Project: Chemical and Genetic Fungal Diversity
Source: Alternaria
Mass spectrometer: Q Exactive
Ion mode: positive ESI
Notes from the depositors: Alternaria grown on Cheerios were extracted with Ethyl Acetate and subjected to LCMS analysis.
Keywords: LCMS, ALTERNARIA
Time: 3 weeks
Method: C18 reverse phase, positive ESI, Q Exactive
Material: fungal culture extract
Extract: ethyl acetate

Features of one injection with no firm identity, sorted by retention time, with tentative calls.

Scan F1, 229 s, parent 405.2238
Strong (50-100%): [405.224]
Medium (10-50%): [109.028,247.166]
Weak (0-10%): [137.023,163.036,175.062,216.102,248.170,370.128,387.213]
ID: C21H34NaO6+; most likely C21H34O6 as [M+Na]+. No structure assigned.
Annotated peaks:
- 109.028 C6H5O2+
- 137.023 C7H5O3+
- 163.036 C7H8NaO3+
- 247.166 C14H24NaO2+ (loss of C7H10O4)
- 387.213 C21H32NaO5+ (loss of H2O)
- 405.224 precursor
Ranked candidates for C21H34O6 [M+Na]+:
- BCA 6, CC(CCC(O)C(C)(C)O)C1=CCC(C)(O)C1CC1=C(O)C(O)CCC1=O (10%)
- Bicycloalternarene B, CC(=CCCC(C)(O)C1CC2=C(CCC(O)C2=O)O1)CCC(O)C(C)(C)O (5%)
- Bicycloalternarene A, CC(C)=CCCC(C)(O)C(O)CCC(C)(O)C1CC2=C(CCC(O)C2=O)O1 (4%)
- something else (81%)

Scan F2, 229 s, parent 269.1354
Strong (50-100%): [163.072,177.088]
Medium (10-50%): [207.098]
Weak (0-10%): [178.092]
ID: Tentative composition C12H22NaO5+. This ion alone may not settle the call.
Annotated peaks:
- 163.072 C8H12NaO2+ (loss of C4H10O3)
- 177.088 C9H14NaO2+ (loss of C3H8O3)
- 207.098 C10H16NaO3+ (loss of C2H6O2)

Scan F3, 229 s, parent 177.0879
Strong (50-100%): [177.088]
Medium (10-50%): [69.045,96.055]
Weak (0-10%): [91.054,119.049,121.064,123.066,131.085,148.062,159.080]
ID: Tentative composition C7H9N6+.
Annotated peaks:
- 69.045 C3H5N2+ (loss of C4H4N4)
- 96.055 C4H6N3+ (loss of C3H3N3)
- 123.066 C5H7N4+ (loss of C2H2N2)
- 148.062 C6H6N5+ (loss of CH3N)
- 177.088 precursor

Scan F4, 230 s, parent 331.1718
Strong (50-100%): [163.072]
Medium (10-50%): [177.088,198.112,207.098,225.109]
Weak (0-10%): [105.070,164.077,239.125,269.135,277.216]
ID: Tentative composition C12H23N6O5+.
Annotated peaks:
- 163.072 C6H7N6+ (loss of C6H16O5)
- 177.088 C7H9N6+ (loss of C5H14O5)
- 225.109 C8H13N6O2+ (loss of C4H10O3)
- 239.125 C9H15N6O2+ (loss of C3H8O3)
- 269.135 C10H17N6O3+ (loss of C2H6O2)
Ranked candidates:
- COCN(COC)c1nc(NC=O)nc(N(COC)COC)n1 as [M+H]+ (8%)
- COCN(CO)c1nc(N(CO)COC)nc(N(CO)COC)n1 as [M+H-H2O]+ (6%)
- COCN(CO)c1nc(N(CO)CO)nc(N(COC)COC)n1 as [M+H-H2O]+ (3%)
- something else (83%)

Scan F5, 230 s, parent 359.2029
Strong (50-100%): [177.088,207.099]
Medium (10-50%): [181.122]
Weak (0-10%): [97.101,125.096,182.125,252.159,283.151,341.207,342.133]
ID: Tentative composition C14H27N6O5+. A better scan would help confirm this.
Annotated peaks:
- 97.101 C7H13+
- 125.096 C8H13O+
- 177.088 C7H9N6+ (loss of C7H18O5)
- 283.151 C11H19N6O3+ (loss of C3H8O2)
Ranked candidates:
- COCN(CO)c1nc(N(COC)COC)nc(N(COC)COC)n1 as [M+H-H2O]+ (30%)
- C=CN(COC)c1nc(N(CO)CCO)nc(N(COC)COC)n1 as [M+H]+ (3%)
- something else (67%)

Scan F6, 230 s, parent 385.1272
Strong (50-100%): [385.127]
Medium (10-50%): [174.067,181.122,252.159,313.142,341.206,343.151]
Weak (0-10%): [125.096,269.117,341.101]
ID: Tentative composition C21H21O7+.

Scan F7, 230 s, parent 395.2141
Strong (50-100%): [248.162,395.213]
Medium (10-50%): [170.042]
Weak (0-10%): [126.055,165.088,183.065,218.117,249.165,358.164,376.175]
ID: Tentative composition C18H32N2NaO6+.
Annotated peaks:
- 126.055 C6H8NO2+
- 165.088 C8H14NaO2+
- 170.042 C5H9NNaO4+
- 183.065 C9H11O4+
- 248.162 C13H23NNaO2+ (loss of C5H9NO4)
- 395.213 precursor

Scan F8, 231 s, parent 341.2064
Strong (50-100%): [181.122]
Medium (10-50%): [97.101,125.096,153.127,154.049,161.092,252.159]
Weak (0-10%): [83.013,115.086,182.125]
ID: Tentative composition C17H29N2O5+.
Annotated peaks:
- 83.013 C4H3O2+
- 97.101 C7H13+
- 115.086 C5H11N2O+
- 125.096 C8H13O+
- 153.127 C10H17O+ (loss of C7H12N2O4)
- 154.049 C7H8NO3+ (loss of C10H21NO2)
- 161.092 C6H13N2O3+ (loss of C11H16O2)
- 181.122 C11H17O2+ (loss of C6H12N2O3)
- 252.159 C14H22NO3+ (loss of C3H7NO2)
